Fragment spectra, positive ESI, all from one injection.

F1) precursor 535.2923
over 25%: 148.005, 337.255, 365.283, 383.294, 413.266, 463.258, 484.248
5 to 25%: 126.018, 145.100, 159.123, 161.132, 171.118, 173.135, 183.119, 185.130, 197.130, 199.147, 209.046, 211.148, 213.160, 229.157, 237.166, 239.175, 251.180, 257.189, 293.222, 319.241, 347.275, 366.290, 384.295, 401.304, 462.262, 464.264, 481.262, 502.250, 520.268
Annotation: Likely formula C26H46O9S ([M+H]+, ion C26H47O9S+). tR 3.8 min.
Chance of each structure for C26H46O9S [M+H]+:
CC(CCC(O)C(CO)OS(=O)(=O)O)C1CCC2C3C(O)CC4CC(O)CCC4(C)C3CC(O)C12C, p=0.20
CC(CCC(CCO)OS(=O)(=O)O)C1CCC2C3C(O)C(O)C4CC(O)CCC4(C)C3CC(O)C12C (in silico), p=0.03
something else, p=0.77
Peak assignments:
145.100: C11H13+
161.132: C12H17+
171.118: C13H15+
173.135: C10H21S+
183.119: C11H19S+
197.130: C15H17+
199.147: C15H19+
209.046: C7H13O5S+
211.148: C16H19+
229.157: C16H21O+
251.180: C19H23+
257.189: C18H25O+
319.241: C24H31+
365.283: C23H41OS+
383.294: C23H43O2S+
401.304: C23H45O3S+
481.262: C26H41O6S+

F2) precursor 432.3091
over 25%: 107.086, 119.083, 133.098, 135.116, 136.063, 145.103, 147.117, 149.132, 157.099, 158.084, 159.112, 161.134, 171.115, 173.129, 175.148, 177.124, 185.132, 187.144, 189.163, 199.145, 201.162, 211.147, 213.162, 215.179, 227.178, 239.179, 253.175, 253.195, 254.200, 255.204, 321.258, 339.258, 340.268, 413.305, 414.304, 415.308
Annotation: [M+H-H2O]+ of C26H43NO5; probably Glycoursodeoxycholic acid, CC(CCC(=O)NCC(=O)O)C1CCC2C3C(O)CC4CC(O)CCC4(C)C3CCC12C or a near isomer. tR 5.0 min.
Chance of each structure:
Glycoursodeoxycholic acid, CC(CCC(=O)NCC(=O)O)C1CCC2C3C(O)CC4CC(O)CCC4(C)C3CCC12C as [M+H-H2O]+, p=0.18
CC(CCC(=O)NCC(=O)O)C1CCC2C3CC=C4CC(O)CCC4(C)C3CCC12C as [M+H]+, p=0.06
Glycohyodeoxycholic acid, CC(CCC(=O)NCC(=O)O)C1CCC2C3CC(O)C4CC(O)CCC4(C)C3CCC12C as [M+H-H2O]+, p=0.04
something else, p=0.72
Peak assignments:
107.086: C8H11+
135.116: C10H15+
147.117: C11H15+
149.132: C11H17+
175.148: C13H19+
185.132: C14H17+
189.163: C14H21+
201.162: C15H21+
211.147: C16H19+
213.162: C16H21+
215.179: C16H23+
227.178: C17H23+
239.179: C18H23+
253.195: C19H25+
321.258: C24H33+
414.304: C26H40NO3+

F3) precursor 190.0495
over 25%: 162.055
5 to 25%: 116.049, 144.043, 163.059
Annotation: Likely Kynurenic acid, O=C(O)c1cc(=O)c2ccccc2[nH]1 (C10H7NO3, [M+H]+). tR 1.5 min.
Chance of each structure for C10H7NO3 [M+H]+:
Kynurenic acid, O=C(O)c1cc(=O)c2ccccc2[nH]1, p=0.80
8-hydroxy-2-quinolinecarboxylic acid, O=C(O)c1ccc2cccc(O)c2n1, p=0.05
something else, p=0.15
Peak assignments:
116.049: C8H6N+
144.043: C9H6NO+
162.055: C9H8NO2+

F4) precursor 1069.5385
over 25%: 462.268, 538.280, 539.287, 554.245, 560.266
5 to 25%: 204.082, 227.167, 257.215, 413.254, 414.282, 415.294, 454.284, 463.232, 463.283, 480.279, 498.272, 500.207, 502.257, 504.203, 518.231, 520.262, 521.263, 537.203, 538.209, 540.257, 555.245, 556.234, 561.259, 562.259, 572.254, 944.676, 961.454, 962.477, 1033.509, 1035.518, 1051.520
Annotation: Ion formula probably C52H90KN2O14S2+. This ion alone may not settle the call. Some main peaks are unassigned, so the spectrum may be mixed. tR 4.4 min.

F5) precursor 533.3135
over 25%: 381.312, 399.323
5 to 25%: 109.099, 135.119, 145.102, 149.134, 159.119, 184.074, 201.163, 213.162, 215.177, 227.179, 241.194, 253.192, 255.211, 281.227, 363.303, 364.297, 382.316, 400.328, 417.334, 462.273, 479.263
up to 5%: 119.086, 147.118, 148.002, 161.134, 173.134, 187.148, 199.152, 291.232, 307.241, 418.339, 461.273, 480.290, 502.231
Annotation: The ion is C27H49O8S+. Some main peaks are unassigned, so the spectrum may be mixed. tR 4.8 min.

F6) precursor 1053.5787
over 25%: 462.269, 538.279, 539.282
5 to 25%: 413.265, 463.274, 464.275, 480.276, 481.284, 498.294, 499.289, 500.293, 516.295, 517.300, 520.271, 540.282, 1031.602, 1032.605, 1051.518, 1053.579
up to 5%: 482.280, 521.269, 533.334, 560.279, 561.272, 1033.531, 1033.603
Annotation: The ion is C52H90N2NaO14S2+. Some main peaks are unassigned, so the spectrum may be mixed. tR 4.3 min.

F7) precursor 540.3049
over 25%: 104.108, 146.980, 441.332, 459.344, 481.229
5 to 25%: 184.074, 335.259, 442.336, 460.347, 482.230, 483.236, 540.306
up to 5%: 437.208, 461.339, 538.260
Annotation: Likely formula C26H48NO7P ([M+Na]+, ion C26H48NNaO7P+). tR 5.5 min.
Peak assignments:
104.108: C5H14NO+
146.980: C2H5NaO4P+
335.259: C21H35O3+
481.229: C23H39NaO7P+
540.306: C26H48NNaO7P+ precursor

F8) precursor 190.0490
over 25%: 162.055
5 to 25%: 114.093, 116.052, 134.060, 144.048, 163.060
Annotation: Likely formula C10H7NO3 ([M+H]+, ion C10H8NO3+). This scan alone may not settle the call. tR 1.1 min.
Chance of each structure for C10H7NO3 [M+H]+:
Kynurenic acid, O=C(O)c1cc(=O)c2ccccc2[nH]1, p=0.25
8-hydroxy-2-quinolinecarboxylic acid, O=C(O)c1ccc2cccc(O)c2n1, p=0.07
something else, p=0.68
Peak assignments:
134.060: C8H8NO+
162.055: C9H8NO2+

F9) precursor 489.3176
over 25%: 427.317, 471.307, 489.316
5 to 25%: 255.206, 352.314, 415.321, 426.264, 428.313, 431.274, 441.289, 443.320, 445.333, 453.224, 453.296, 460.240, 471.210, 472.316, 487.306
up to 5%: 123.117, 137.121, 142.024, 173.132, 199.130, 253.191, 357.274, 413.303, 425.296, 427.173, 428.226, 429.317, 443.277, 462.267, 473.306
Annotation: Likely formula C27H46O6 ([M+Na]+, ion C27H46NaO6+). Likely class: Steroids and steroid derivatives. tR 5.2 min.
Chance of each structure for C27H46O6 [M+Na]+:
CC(CCC(O)C(C)C(=O)O)C1CCC2C3C(O)CC4CC(O)CCC4(C)C3CC(O)C12C, p=0.07
CC(CCCC(C)(O)C(=O)O)C1CCC2C3C(O)CC4CC(O)CCC4(C)C3CC(O)C12C, p=0.05
something else, p=0.88
Peak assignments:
123.117: C9H15+
173.132: C13H17+
357.274: C22H38NaO2+
427.317: C26H44NaO3+
431.274: C24H40NaO5+
443.277: C25H40NaO5+
471.307: C27H44NaO5+
489.316: C27H46NaO6+ precursor

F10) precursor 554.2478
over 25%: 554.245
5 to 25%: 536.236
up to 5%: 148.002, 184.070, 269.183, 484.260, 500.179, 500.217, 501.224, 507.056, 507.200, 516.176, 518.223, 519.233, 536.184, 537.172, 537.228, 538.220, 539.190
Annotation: Ion formula probably C29H36N3O8+. This scan alone may not settle the call. tR 4.3 min.
Peak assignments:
184.070: C7H10N3O3+
269.183: C14H25N2O3+
500.217: C29H30N3O5+
501.224: C26H33N2O8+
518.223: C29H32N3O6+
536.236: C29H34N3O7+
538.220: C28H32N3O8+
554.245: C29H36N3O8+ precursor

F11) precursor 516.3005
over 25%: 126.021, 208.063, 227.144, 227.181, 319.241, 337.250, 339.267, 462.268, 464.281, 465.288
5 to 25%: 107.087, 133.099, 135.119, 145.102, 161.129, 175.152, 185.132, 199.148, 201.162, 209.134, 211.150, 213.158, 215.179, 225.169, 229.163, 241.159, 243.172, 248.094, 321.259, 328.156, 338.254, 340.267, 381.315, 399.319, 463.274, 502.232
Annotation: The ion is C26H46NO7S+. Likely class: Steroids and steroid derivatives. tR 4.8 min.
Peak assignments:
126.021: C2H8NO3S+
145.102: C11H13+
175.152: C10H23S+
185.132: C14H17+
199.148: C15H19+
201.162: C15H21+
208.063: C7H14NO4S+
211.150: C13H23S+
215.179: C16H23+
225.169: C14H25S+
227.181: C14H27S+
229.163: C13H25OS+
241.159: C17H21O+
243.172: C17H23O+
248.094: C10H18NO4S+
328.156: C16H26NO4S+
337.250: C24H33O+
339.267: C24H35O+
381.315: C24H45OS+
462.268: C26H40NO4S+

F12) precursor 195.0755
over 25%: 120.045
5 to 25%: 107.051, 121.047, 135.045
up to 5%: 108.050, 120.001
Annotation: Neutral losses: C2H5NO2 to 120.045. Tentative formulas, best first: C9H11N2O3+ 0.50. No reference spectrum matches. tR 0.9 min.

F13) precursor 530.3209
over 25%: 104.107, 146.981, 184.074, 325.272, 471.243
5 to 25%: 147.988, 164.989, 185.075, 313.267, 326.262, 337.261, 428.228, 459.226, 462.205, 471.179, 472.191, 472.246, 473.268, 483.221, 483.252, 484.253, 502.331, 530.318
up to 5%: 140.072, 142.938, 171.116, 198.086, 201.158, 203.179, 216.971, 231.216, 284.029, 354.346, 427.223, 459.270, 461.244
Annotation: Ion formula probably C25H50NNaO7P+. Likely class: Glycerophospholipids. tR 5.8 min.
Peak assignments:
104.107: C5H14NO+
146.981: C2H5NaO4P+
171.116: C13H15+
427.223: C20H37NaO6P+
471.243: C22H41NaO7P+
502.331: C24H50NNaO6P+
530.318: C25H50NNaO7P+ precursor

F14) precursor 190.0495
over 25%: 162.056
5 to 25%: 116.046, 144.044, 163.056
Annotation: Likely Kynurenic acid, O=C(O)c1cc(=O)c2ccccc2[nH]1 (C10H7NO3, [M+H]+). Likely class: Quinolines and derivatives. tR 1.2 min.
Chance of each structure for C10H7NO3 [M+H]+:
Kynurenic acid, O=C(O)c1cc(=O)c2ccccc2[nH]1, p=0.79
8-hydroxy-2-quinolinecarboxylic acid, O=C(O)c1ccc2cccc(O)c2n1, p=0.05
something else, p=0.16
Peak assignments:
144.044: C9H6NO+
162.056: C9H8NO2+

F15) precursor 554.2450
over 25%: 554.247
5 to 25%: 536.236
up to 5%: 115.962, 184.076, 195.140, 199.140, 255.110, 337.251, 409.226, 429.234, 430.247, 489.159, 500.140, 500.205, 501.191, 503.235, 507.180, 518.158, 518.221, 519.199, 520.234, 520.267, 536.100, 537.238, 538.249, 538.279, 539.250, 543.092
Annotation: Ion formula probably C29H36N3O8+. This scan alone may not settle the call. tR 4.3 min.
Peak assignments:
184.076: C12H10NO+
255.110: C15H15N2O2+
337.251: C24H33O+
500.205: C25H30N3O8+
536.236: C29H34N3O7+
554.247: C29H36N3O8+ precursor

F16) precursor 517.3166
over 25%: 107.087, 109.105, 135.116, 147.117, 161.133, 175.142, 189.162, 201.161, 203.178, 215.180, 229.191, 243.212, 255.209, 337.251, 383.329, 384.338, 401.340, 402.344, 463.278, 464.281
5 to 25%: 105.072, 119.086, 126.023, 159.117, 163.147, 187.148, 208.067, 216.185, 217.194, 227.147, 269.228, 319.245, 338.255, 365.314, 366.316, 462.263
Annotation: Likely formula C27H48O7S ([M+H]+, ion C27H49O7S+). Likely class: Steroids and steroid derivatives. tR 5.4 min.
Peak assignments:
105.072: C5H13S+
119.086: C9H11+
135.116: C10H15+
147.117: C11H15+
159.117: C12H15+
161.133: C12H17+
163.147: C12H19+
187.148: C14H19+
189.162: C14H21+
203.178: C15H23+
217.194: C16H25+
227.147: C13H23OS+
255.209: C19H27+
337.251: C24H33O+
401.340: C24H49O2S+

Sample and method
Source given for the study: animalia
Mass spectrometer: maXis
Preparation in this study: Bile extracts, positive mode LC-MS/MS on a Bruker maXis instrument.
Method: positive mode LC-MS/MS, maXis
Material: bile
Study: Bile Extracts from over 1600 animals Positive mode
